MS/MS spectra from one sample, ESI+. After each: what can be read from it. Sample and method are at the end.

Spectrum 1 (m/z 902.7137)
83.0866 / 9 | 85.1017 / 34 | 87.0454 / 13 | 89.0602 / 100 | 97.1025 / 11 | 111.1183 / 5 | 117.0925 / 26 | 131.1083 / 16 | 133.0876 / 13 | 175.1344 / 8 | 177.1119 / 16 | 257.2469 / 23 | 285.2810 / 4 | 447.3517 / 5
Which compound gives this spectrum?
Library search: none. No formula scored well. By mass alone: 89.0602 C4H9O2+, 85.1017 C6H13+. Often a marker: 89.0602 (polyethylene glycol unit); isomers are possible. RT 6.4 min.

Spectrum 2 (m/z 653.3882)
87.0452 / 2 | 89.0610 / 3 | 99.0817 / 1 | 115.0768 / 3 | 117.0926 / 5 | 133.0868 / 1 | 485.3908 / 1 | 529.4067 / 23 (C28H58NaO7+) | 530.4218 / 4 | 573.3060 / 3 | 573.3495 / 4 | 573.4332 / 100 (C30H62NaO8+ (SO3 lost)) | 574.4367 / 40 | 575.4399 / 7
What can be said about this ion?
Likely CCCCCCCCCCCCCCCCOCCOCCOCCOCCOCCOCCOCCOS(=O)(=O)O or a close isomer (C30H62O11S, [M+Na]+). RT 6.5 min.
Ranked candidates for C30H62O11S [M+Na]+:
CCCCCCCCCCCCCCCCOCCOCCOCCOCCOCCOCCOCCOS(=O)(=O)O (71%)
not listed (29%)

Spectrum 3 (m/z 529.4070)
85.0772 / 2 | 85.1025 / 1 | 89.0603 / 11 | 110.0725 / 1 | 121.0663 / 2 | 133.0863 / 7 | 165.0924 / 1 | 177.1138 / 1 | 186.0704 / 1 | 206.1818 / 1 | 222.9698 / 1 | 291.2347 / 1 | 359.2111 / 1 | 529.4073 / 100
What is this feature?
[M+Na]+ of C28H58O7; a weak lead is CCCCCCCCCCCCCCCCOCCOCCOCCOCCOCCOCCO or something close to it. This ion alone may not settle the call. RT 6.5 min.

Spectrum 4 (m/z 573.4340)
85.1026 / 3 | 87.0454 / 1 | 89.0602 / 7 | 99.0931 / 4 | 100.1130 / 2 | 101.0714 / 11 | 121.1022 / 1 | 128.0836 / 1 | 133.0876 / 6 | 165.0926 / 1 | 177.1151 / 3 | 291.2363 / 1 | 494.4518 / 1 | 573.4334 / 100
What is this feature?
The ion is C30H62NaO8+. This ion alone may not settle the call. RT 6.5 min.

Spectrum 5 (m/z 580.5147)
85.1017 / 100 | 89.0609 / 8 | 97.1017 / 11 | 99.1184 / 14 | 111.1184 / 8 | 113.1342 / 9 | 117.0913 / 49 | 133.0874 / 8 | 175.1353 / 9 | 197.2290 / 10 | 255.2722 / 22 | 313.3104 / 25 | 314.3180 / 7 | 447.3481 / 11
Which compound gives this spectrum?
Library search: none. No formula scored well. By mass alone: 117.0913 C6H13O2+, 97.1017 C7H13+, 85.1017 C6H13+. RT 6.7 min.

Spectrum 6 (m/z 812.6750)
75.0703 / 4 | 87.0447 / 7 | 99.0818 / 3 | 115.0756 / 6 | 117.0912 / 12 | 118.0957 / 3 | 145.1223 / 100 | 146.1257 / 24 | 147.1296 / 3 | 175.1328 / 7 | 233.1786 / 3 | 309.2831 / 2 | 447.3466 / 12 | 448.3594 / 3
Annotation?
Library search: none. No formula scored well. By mass alone: 145.1223 C8H17O2+, 117.0912 C6H13O2+, 115.0756 C6H11O2+, 87.0447 C4H7O2+. RT 6.8 min.

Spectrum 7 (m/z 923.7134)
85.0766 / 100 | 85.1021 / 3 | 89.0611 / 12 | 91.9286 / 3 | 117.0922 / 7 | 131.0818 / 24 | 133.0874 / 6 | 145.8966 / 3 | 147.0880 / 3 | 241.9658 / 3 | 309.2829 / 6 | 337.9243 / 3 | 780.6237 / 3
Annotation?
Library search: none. No formula scored well. By mass alone: 131.0818 C5H11N2O2+, 85.0766 C4H9N2+. RT 6.8 min.

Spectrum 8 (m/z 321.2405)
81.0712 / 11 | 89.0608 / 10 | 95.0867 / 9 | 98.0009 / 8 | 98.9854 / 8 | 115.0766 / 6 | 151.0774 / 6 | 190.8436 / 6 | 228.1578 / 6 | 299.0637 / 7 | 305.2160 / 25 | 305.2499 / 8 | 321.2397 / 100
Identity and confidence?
Best ion formula, uncertain: C18H34NaO3+. The call may need more than this one scan. RT 7.0 min.

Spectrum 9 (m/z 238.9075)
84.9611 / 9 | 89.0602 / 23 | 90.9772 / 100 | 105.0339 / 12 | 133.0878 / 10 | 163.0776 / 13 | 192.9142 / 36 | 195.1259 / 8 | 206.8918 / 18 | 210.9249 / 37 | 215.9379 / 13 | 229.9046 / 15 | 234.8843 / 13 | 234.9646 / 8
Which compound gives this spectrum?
Reads as inorganic or metal-containing ion. RT 7.8 min.

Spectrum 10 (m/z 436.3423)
81.9977 / 2 | 149.0233 / 100 (C8H5O3+) | 150.0278 / 10 | 163.0410 / 3 | 167.0363 / 13 | 210.9762 / 3 | 362.8470 / 3
Identity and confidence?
Ion C26H46NO4+, likely [M+NH4]+ of C26H42O4; structure open. RT 9.0 min.
Ranked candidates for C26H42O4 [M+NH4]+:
Dinonyl phthalate, CCCCCCCCCOC(=O)c1ccccc1C(=O)OCCCCCCCCC (10%)
dinonan-2-yl benzene-1,3-dicarboxylate, CCCCCCCC(C)OC(=O)c1cccc(C(=O)OC(C)CCCCCCC)c1 (3%)
Di(2,6-dimethyl-4-heptyl) phthalate, CC(C)CC(CC(C)C)OC(=O)c1ccccc1C(=O)OC(CC(C)C)CC(C)C (3%)
not listed (84%)

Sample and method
Source: Homo sapiens
Mass spectrometer: Q Exactive
Preparation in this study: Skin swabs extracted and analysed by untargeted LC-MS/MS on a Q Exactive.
Material: skin swab
Project: MS Person Group 2
Accession: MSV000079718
